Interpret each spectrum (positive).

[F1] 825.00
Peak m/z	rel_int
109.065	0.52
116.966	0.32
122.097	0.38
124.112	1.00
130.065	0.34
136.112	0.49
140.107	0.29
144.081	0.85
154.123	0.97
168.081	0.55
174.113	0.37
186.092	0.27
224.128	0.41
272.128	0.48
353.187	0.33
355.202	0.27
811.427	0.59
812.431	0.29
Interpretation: Small ions: 174.113 C8H16NO3+, 154.123 C9H16NO+, 144.081 C10H10N+, 140.107 C8H14NO+, 136.112 C9H14N+, 130.065 C9H8N+, 124.112 C8H14N+, 122.097 C8H12N+, 109.065 C7H9O+. Possible markers: 130.065 (indole methylene). Observed at 5.2 min.

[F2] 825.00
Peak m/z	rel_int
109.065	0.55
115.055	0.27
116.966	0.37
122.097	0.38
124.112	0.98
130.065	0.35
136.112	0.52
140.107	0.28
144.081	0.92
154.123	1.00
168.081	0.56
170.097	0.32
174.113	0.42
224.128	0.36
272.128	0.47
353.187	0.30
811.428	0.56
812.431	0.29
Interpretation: Small ions: 174.113 C8H16NO3+, 170.097 C12H12N+, 154.123 C9H16NO+, 144.081 C10H10N+, 140.107 C8H14NO+, 136.112 C9H14N+, 130.065 C9H8N+, 124.112 C8H14N+, 122.097 C8H12N+, 115.055 C9H7+, 109.065 C7H9O+. Possible markers: 130.065 (indole methylene). Observed at 5.3 min.

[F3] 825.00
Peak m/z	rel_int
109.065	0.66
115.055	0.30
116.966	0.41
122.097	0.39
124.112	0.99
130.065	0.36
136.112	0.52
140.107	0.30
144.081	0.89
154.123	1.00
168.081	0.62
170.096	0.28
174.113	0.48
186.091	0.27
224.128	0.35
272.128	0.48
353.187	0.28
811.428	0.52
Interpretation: Small ions: 174.113 C8H16NO3+, 170.096 C12H12N+, 154.123 C9H16NO+, 144.081 C10H10N+, 140.107 C8H14NO+, 136.112 C9H14N+, 130.065 C9H8N+, 124.112 C8H14N+, 122.097 C8H12N+, 115.055 C9H7+, 109.065 C7H9O+. Possible markers: 130.065 (indole methylene). Observed at 5.3 min.

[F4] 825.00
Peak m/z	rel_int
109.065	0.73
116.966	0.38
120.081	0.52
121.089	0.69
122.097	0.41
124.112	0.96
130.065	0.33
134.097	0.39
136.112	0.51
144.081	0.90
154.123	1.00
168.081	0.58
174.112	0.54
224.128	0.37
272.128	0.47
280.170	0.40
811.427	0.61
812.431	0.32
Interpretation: Small ions: 174.112 C8H16NO3+, 154.123 C9H16NO+, 144.081 C10H10N+, 136.112 C9H14N+, 134.097 C9H12N+, 130.065 C9H8N+, 124.112 C8H14N+, 122.097 C8H12N+, 120.081 C8H10N+, 109.065 C7H9O+. Possible markers: 130.065 (indole methylene), 120.081 (phenylalanine immonium). Observed at 5.3 min.

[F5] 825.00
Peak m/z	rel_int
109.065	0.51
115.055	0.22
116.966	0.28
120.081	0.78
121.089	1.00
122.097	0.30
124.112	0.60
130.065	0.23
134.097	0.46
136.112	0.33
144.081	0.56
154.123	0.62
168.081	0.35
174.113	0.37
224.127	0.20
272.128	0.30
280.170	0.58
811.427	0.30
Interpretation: Small ions: 174.113 C8H16NO3+, 154.123 C9H16NO+, 144.081 C10H10N+, 136.112 C9H14N+, 134.097 C9H12N+, 130.065 C9H8N+, 124.112 C8H14N+, 120.081 C8H10N+, 115.055 C9H7+, 109.065 C7H9O+. Possible markers: 130.065 (indole methylene), 120.081 (phenylalanine immonium). Observed at 5.3 min.

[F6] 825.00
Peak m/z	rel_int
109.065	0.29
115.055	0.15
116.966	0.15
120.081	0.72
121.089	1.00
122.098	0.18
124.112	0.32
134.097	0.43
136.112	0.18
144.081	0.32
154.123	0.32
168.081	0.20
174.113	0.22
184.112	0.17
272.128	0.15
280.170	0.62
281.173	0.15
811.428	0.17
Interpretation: Small ions: 174.113 C8H16NO3+, 154.123 C9H16NO+, 144.081 C10H10N+, 136.112 C9H14N+, 134.097 C9H12N+, 124.112 C8H14N+, 120.081 C8H10N+, 115.055 C9H7+, 109.065 C7H9O+. Possible markers: 120.081 (phenylalanine immonium). Observed at 5.3 min.

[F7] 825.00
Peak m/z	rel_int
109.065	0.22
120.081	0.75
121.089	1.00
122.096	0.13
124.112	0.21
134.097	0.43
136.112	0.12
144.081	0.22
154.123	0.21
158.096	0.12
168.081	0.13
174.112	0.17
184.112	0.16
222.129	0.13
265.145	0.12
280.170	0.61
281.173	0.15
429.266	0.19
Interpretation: Small ions: 158.096 C11H12N+, 154.123 C9H16NO+, 144.081 C10H10N+, 136.112 C9H14N+, 134.097 C9H12N+, 124.112 C8H14N+, 120.081 C8H10N+, 109.065 C7H9O+. Possible markers: 120.081 (phenylalanine immonium). Observed at 5.3 min.

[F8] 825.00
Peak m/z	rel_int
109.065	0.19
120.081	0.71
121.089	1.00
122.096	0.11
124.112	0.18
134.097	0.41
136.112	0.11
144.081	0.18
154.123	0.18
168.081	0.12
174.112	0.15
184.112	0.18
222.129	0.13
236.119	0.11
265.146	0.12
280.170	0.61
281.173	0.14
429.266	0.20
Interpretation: Small ions: 174.112 C8H16NO3+, 154.123 C9H16NO+, 144.081 C10H10N+, 136.112 C9H14N+, 134.097 C9H12N+, 124.112 C8H14N+, 120.081 C8H10N+, 109.065 C7H9O+. Possible markers: 120.081 (phenylalanine immonium). Observed at 5.3 min.

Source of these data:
Instrument: Q Exactive HF
Preparation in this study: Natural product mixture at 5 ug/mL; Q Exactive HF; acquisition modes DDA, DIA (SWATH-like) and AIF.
Method: all-ion fragmentation (AIF), Q Exactive HF
Run type: standard
Material: mixture of natural product standards
Dose: 5 ug/mL
Study: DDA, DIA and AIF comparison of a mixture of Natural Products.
